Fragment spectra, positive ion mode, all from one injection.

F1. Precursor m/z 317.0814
225.070 100
253.065 23
161.039 17
271.076 12 C19H11O2+ loss of CH2O2
213.033 7
231.045 6
299.071 6 C20H11O3+ loss of H2O
259.040 3
229.065 3
289.061 2
-> Best ion formula, uncertain: C20H13O4+. Estimated probability 0.68. It comes off at 227 s.
Possible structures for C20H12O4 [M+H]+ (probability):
4-(8-Hydroxypyren-7-yl)-2-oxobut-3-enoate, O=C(O)C(=O)C=Cc1cc2ccc3cccc4ccc(c1O)c2c34, p=18%
4-(7-Hydroxtpyren-8-yl)-2-oxobut-3-enoate, O=C(O)C(=O)C=Cc1c(O)cc2ccc3cccc4ccc1c2c34, p=14%
benzo[a]pyrene-7,8,9,10-tetrol, Oc1c(O)c(O)c2c(cc3ccc4cccc5ccc2c3c45)c1O, p=5%
something else, p=63%

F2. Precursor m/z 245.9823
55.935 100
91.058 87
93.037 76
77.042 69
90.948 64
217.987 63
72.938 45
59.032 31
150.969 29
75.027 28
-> No annotation. It comes off at 228 s.

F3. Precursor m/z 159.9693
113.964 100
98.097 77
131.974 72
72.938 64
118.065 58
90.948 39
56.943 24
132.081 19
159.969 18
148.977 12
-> Likely inorganic or metal-containing ion. Estimated probability 0.80. It comes off at 274 s.

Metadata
Species: Homo sapiens
Study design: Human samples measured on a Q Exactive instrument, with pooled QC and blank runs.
Sample metadata: method: Q Exactive
Title: data grenoble-08-06-2020-blabla
MassIVE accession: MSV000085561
